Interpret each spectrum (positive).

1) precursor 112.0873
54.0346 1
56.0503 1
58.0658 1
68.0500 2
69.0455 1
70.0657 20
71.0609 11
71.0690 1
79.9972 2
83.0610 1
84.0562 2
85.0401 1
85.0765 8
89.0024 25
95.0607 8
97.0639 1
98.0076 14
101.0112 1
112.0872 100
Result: The ion is C5H10N3+. Class: Azoles. Retention time: 574 s.
Peak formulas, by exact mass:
m/z 54.0346 C3H4N+
m/z 58.0658 C3H8N+
m/z 68.0500 C4H6N+
m/z 69.0455 C3H5N2+
m/z 70.0657 C4H8N+
m/z 71.0609 C3H7N2+
m/z 83.0610 C4H7N2+
m/z 84.0562 C3H6N3+
m/z 85.0765 C4H9N2+
m/z 95.0607 C5H7N2+
m/z 112.0872 C5H10N3+ (precursor)

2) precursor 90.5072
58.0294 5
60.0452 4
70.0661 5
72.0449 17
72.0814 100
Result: No annotation. Retention time: 576 s.

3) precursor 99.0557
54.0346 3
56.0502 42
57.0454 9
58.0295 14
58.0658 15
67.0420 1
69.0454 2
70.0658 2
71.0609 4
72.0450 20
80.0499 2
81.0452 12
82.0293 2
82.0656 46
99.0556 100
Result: The ion is C4H7N2O+. Retention time: 576 s.
Peak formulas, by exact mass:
m/z 54.0346 C3H4N+
m/z 56.0502 C3H6N+
m/z 57.0454 C2H5N2+
m/z 58.0295 C2H4NO+
m/z 69.0454 C3H5N2+
m/z 71.0609 C3H7N2+
m/z 72.0450 C3H6NO+
m/z 81.0452 C4H5N2+
m/z 99.0556 C4H7N2O+ (precursor)

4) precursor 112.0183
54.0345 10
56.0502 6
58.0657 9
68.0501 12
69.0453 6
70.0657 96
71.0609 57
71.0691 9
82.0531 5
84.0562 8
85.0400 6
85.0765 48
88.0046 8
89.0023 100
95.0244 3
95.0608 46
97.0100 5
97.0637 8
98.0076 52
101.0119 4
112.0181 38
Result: No annotation. Retention time: 577 s.

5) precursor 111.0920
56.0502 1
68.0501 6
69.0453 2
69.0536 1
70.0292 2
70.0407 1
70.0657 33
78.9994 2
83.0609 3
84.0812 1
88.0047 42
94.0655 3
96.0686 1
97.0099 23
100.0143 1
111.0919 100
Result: The ion is C6H11N2+. Retention time: 577 s.

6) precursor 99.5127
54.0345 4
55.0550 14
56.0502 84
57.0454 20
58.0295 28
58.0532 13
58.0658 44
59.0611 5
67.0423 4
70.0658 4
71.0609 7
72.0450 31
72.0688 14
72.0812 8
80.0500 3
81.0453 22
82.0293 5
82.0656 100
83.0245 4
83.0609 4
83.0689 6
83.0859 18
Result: No confident match or formula. Retention time: 578 s.

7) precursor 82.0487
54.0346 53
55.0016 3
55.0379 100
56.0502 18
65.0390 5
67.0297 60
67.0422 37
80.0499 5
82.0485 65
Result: Precursor loses HCN to 55.0379. Retention time: 578 s.

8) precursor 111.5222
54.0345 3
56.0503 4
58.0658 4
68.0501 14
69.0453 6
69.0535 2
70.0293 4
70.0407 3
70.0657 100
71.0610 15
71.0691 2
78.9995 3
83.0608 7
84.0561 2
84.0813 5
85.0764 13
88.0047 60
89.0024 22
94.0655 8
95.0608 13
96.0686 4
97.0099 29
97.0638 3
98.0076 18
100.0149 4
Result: No confident match or formula. Retention time: 579 s.

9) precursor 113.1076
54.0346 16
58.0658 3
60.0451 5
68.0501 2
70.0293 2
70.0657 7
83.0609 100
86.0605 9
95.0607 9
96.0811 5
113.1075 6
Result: Ion C6H13N2+, likely [M+H]+ of C6H12N2; structure open. Retention time: 579 s.
Peak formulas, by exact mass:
m/z 54.0346 C3H4N+
m/z 70.0657 C4H8N+
m/z 83.0609 C4H7N2+
m/z 96.0811 C6H10N+
m/z 113.1075 C6H13N2+ (precursor)

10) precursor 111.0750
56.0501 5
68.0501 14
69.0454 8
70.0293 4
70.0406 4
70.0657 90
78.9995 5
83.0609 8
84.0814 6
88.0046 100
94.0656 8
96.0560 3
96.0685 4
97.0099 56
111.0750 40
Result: Unassigned. Retention time: 580 s.

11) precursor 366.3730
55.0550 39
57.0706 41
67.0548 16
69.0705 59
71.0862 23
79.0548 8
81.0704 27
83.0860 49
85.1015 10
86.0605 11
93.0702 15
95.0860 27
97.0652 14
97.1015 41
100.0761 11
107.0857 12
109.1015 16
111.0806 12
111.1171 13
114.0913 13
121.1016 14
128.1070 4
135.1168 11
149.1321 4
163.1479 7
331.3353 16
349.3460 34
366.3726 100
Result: Ion C24H48NO+, likely [M+H]+ of C24H47NO; structure open. Class: Fatty Acyls. Retention time: 583 s.
Peak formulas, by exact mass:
m/z 55.0550 C4H7+
m/z 57.0706 C4H9+
m/z 67.0548 C5H7+
m/z 69.0705 C5H9+
m/z 71.0862 C5H11+
m/z 79.0548 C6H7+
m/z 81.0704 C6H9+
m/z 83.0860 C6H11+
m/z 85.1015 C6H13+
m/z 86.0605 C4H8NO+
m/z 93.0702 C7H9+
m/z 95.0860 C7H11+
m/z 97.0652 C6H9O+
m/z 97.1015 C7H13+
m/z 100.0761 C5H10NO+
m/z 107.0857 C8H11+
m/z 109.1015 C8H13+
m/z 111.0806 C7H11O+
m/z 111.1171 C8H15+
m/z 114.0913 C6H12NO+
m/z 121.1016 C9H13+
m/z 128.1070 C7H14NO+
m/z 135.1168 C10H15+
m/z 149.1321 C11H17+
m/z 163.1479 C12H19+
m/z 331.3353 C24H43+
m/z 349.3460 C24H45O+
m/z 366.3726 C24H48NO+ (precursor)

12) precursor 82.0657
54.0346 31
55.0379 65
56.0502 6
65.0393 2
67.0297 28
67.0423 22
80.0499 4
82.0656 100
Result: Ion C5H8N+, likely [M+H]+ of C5H7N; structure open. Retention time: 584 s.

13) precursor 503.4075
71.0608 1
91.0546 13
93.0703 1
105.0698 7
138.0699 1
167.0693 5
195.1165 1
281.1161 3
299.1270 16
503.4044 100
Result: Fragments with one fitting formula: 105.0698 C8H9+, 93.0703 C7H9+, 91.0546 C7H7+, 71.0608 C3H7N2+. Retention time: 588 s.

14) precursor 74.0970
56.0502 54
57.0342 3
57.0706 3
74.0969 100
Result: Tentative composition C4H12N+. Retention time: 588 s.

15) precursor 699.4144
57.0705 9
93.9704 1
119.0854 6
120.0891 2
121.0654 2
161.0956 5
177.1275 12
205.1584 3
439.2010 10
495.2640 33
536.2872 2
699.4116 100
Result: Fragments with one fitting formula: 121.0654 C8H9O+, 119.0854 C9H11+, 57.0705 C4H9+. Retention time: 589 s.

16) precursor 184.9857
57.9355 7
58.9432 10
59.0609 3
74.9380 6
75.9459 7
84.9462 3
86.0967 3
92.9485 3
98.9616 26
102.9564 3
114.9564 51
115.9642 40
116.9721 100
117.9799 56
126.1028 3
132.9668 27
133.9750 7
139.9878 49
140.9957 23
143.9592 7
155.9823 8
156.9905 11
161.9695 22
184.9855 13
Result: Reads as inorganic or metal-containing ion. Retention time: 592 s.

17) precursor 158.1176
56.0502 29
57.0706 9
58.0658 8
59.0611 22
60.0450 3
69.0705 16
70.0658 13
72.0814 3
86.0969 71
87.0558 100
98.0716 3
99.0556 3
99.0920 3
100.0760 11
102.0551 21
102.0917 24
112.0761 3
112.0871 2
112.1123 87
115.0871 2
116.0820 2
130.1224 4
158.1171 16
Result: Ion C8H16NO2+, likely [M+H]+ of C8H15NO2; structure open. Retention time: 592 s.
Peak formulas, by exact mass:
m/z 56.0502 C3H6N+
m/z 57.0706 C4H9+
m/z 58.0658 C3H8N+
m/z 69.0705 C5H9+
m/z 70.0658 C4H8N+
m/z 86.0969 C5H12N+
m/z 100.0760 C5H10NO+
m/z 102.0551 C4H8NO2+
m/z 102.0917 C5H12NO+
m/z 112.1123 C7H14N+
m/z 130.1224 C7H16NO+
m/z 158.1171 C8H16NO2+ (precursor)
Structure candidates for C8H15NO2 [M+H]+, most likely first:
2-(ethenylamino)-4-methylpentanoic acid, C=CNC(CC(C)C)C(=O)O, p=0.13
2-methyl-4-(2-methylpropyl)-1,3-oxazolidin-5-one, CC(C)CC1NC(C)OC1=O, p=0.04
something else, p=0.83

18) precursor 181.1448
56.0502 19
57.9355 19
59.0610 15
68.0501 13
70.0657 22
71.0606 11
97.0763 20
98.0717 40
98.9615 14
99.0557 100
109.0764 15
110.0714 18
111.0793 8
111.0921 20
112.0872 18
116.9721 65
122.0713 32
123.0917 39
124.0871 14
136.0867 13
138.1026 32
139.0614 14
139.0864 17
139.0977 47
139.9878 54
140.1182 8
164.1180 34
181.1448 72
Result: Tentative composition C9H17N4+. Retention time: 593 s.
Peak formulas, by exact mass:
m/z 56.0502 C3H6N+
m/z 59.0610 C2H7N2+
m/z 68.0501 C4H6N+
m/z 70.0657 C4H8N+
m/z 71.0606 C3H7N2+
m/z 97.0763 C5H9N2+
m/z 98.0717 C4H8N3+
m/z 109.0764 C6H9N2+
m/z 110.0714 C5H8N3+
m/z 111.0921 C6H11N2+
m/z 112.0872 C5H10N3+
m/z 122.0713 C6H8N3+
m/z 123.0917 C7H11N2+
m/z 124.0871 C6H10N3+
m/z 136.0867 C7H10N3+
m/z 138.1026 C7H12N3+
m/z 139.0977 C6H11N4+
m/z 140.1182 C7H14N3+
m/z 164.1180 C9H14N3+
m/z 181.1448 C9H17N4+ (precursor)

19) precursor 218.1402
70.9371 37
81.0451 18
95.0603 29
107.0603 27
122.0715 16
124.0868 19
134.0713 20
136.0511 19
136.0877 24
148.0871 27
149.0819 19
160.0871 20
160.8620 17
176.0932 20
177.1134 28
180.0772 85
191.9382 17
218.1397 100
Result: The ion is C11H16N5+. This scan alone may not settle the call. Retention time: 594 s.
Peak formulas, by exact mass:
m/z 81.0451 C4H5N2+
m/z 95.0603 C5H7N2+
m/z 107.0603 C6H7N2+
m/z 122.0715 C6H8N3+
m/z 124.0868 C6H10N3+
m/z 134.0713 C7H8N3+
m/z 136.0877 C7H10N3+
m/z 148.0871 C8H10N3+
m/z 149.0819 C7H9N4+
m/z 160.0871 C9H10N3+
m/z 176.0932 C8H10N5+
m/z 218.1397 C11H16N5+ (precursor)

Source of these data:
Instrument: Q Exactive Plus
Study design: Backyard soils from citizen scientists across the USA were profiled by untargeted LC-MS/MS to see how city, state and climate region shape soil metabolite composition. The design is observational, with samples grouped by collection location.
Run details: method: C18 reverse phase, positive mode, Q Exactive Plus; setting: city: Wilmington; material: backyard soil; state: NC; extract: methanol/dichloromethane/ethyl acetate/acetonitrile 1:1:1:1
Data set: Universtiy of Oklahoma USA soils 2019
